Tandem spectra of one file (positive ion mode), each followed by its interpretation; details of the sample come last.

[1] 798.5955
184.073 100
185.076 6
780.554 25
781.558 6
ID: Tentative composition C45H85NO8P+. This scan alone may not settle the call. Confidence 0.78. RT = 59 s

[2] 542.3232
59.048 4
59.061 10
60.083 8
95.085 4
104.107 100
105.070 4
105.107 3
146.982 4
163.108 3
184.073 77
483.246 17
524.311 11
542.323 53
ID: Probably LPC 20:5, C28H48NO7P, as [M+H]+. Confidence 0.79. RT = 73 s.
Assigned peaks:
- 542.323 = precursor
- 524.311 = C28H47NO6P+ loss of H2O
- 105.070 = C8H9+
- 104.107 = C5H14NO+
- 95.085 = C7H11+
- 59.048 = C3H7O+

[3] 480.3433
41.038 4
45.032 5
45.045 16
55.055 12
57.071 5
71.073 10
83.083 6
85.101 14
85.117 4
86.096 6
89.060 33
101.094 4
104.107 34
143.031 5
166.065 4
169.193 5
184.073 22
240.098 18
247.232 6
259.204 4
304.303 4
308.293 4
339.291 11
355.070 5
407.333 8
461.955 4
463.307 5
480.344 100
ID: Probably LPC O-16:1, C24H50NO6P, as [M+H]+. Confidence 0.75. RT = 75 s.
Assigned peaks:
- 480.344 = precursor
- 308.293 = C20H38NO+ loss of C4H13O5P
- 259.204 = C18H27O+
- 240.098 = C8H19NO5P+
- 104.107 = C5H14NO+
- 86.096 = C5H12N+
- 85.101 = C6H13+
- 55.055 = C4H7+
- 45.032 = C2H5O+
- 41.038 = C3H5+

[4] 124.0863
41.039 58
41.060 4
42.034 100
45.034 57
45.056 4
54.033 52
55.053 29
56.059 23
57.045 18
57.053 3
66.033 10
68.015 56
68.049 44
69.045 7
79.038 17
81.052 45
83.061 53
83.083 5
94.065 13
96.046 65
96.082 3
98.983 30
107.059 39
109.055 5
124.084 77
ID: Precursor loses NH3 to 107.059. Low-mass fragments fit 94.065 C6H8N+, 83.061 C4H7N2+, 69.045 C3H5N2+, 68.049 C4H6N+, 66.033 C4H4N+, 57.045 C2H5N2+, 55.053 C4H7+, 54.033 C3H4N+, 42.034 C2H4N+, 41.039 C3H5+. RT = 76 s

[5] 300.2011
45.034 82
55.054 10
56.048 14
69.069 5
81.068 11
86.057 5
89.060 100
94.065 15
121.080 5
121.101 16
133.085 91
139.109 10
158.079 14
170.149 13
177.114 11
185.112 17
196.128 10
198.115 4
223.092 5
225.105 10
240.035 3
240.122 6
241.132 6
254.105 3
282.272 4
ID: Likely Hexaethylene glycol, OCCOCCOCCOCCOCCOCCO or a close isomer (C12H26O7, [M+NH4]+). Confidence 0.78. RT = 77 s.
Assigned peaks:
- 133.085 = C6H13O3+ loss of C6H17NO4
- 121.101 = C9H13+ loss of C3H17NO7
- 89.060 = C4H9O2+
- 69.069 = C5H9+
- 55.054 = C4H7+
- 45.034 = C2H5O+
Candidates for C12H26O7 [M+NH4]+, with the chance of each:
- Hexaethylene glycol, OCCOCCOCCOCCOCCOCCO (0.42)
- something else (0.58)

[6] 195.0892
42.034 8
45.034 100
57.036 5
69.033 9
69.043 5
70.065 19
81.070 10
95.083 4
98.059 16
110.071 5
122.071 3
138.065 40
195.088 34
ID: Low-mass fragments fit 70.065 C4H8N+, 45.034 C2H5O+, 42.034 C2H4N+. Possible markers: 70.065 (proline immonium). RT = 77 s

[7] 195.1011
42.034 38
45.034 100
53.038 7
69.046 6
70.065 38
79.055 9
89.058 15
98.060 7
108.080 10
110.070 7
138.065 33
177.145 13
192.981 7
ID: Low-mass fragments fit 138.065 C6H8N3O+, 79.055 C6H7+, 70.065 C4H8N+, 53.038 C4H5+, 45.034 C2H5O+, 42.034 C2H4N+. Possible markers: 70.065 (proline immonium). RT = 79 s

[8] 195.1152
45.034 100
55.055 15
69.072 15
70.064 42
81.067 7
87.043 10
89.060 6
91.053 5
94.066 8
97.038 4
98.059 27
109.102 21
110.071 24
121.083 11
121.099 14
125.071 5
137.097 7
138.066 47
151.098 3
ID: Low-mass fragments fit 109.102 C8H13+, 94.066 C6H8N+, 89.060 C4H9O2+, 55.055 C4H7+, 45.034 C2H5O+. RT = 81 s

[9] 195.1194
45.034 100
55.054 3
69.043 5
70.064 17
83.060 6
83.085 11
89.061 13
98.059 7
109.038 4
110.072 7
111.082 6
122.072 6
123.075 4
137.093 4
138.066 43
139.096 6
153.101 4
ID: Low-mass fragments fit 83.085 C6H11+, 83.060 C4H7N2+, 70.064 C4H8N+. Possible markers: 70.064 (proline immonium). RT = 82 s

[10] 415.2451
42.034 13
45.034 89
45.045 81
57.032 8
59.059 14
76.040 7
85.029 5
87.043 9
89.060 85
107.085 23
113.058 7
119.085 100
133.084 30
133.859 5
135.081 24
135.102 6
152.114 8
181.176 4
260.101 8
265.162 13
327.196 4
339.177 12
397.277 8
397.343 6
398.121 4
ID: Low-mass fragments fit 135.102 C6H15O3+, 135.081 C9H11O+, 119.085 C9H11+, 107.085 C8H11+, 89.060 C4H9O2+, 85.029 C4H5O2+, 45.034 C2H5O+, 42.034 C2H4N+. Possible markers: 89.060 (polyethylene glycol unit). RT = 83 s

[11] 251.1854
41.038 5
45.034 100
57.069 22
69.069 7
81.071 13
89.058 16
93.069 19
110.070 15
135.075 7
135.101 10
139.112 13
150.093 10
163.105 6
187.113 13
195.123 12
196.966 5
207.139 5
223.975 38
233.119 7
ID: Ion C12H27O5+, likely [M+H]+ of C12H26O5; structure open. Confidence 0.81. RT = 84 s.
Assigned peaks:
- 195.123 = C8H19O5+ loss of C4H8
- 139.112 = C9H15O+ loss of C3H12O4
- 135.101 = C6H15O3+ loss of C6H12O2
- 93.069 = C7H9+ loss of C5H18O5
- 81.071 = C6H9+ loss of C6H18O5
- 69.069 = C5H9+ loss of C7H18O5
- 57.069 = C4H9+ loss of C8H18O5
- 45.034 = C2H5O+
- 41.038 = C3H5+

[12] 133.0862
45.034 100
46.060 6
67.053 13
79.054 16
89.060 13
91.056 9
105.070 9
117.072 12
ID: Tentative composition C6H13O3+. This spectrum alone may not be enough to confirm it. Confidence 0.75. RT = 85 s.
Assigned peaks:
- 89.060 = C4H9O2+ loss of C2H4O
- 79.054 = C6H7+ loss of 3 H2O
- 45.034 = C2H5O+ loss of C4H8O2
Candidates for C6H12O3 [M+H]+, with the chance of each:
- 9-Crown-3, C1COCCOCCO1 (0.11)
- Paraldehyde, CC1OC(C)OC(C)O1 (0.07)
- something else (0.82)

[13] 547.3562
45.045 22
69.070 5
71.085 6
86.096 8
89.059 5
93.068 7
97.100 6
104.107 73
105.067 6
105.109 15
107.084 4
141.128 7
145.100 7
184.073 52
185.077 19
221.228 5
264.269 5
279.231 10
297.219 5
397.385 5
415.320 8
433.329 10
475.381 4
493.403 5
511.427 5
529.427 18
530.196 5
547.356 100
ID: Low-mass fragments fit 104.107 C5H14NO+, 97.100 C7H13+, 89.059 C4H9O2+, 86.096 C5H12N+, 71.085 C5H11+, 69.070 C5H9+. Possible markers: 104.107 (choline). RT = 88 s

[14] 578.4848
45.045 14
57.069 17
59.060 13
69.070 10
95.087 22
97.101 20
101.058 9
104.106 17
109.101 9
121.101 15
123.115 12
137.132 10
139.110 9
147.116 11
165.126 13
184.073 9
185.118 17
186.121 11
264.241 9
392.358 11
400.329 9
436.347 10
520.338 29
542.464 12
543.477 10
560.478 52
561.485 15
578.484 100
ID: Precursor loses 2 H2O to 542.464. Low-mass fragments fit 147.116 C11H15+, 137.132 C10H17+, 121.101 C9H13+, 109.101 C8H13+, 97.101 C7H13+, 69.070 C5H9+, 59.060 C2H7N2+, 57.069 C4H9+. RT = 88 s

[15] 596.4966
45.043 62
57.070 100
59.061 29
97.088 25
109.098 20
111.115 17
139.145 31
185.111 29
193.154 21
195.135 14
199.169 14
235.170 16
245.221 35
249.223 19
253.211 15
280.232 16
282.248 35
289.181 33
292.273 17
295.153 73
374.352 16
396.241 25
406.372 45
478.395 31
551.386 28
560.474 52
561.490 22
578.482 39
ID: Precursor loses 2 H2O to 560.474. Low-mass fragments fit 59.061 C2H7N2+, 57.070 C4H9+. RT = 90 s

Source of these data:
Source: Homo sapiens
Mass spectrometer: 6545 Q-TOF LC/MS
Dose: 10 uL injection
Title: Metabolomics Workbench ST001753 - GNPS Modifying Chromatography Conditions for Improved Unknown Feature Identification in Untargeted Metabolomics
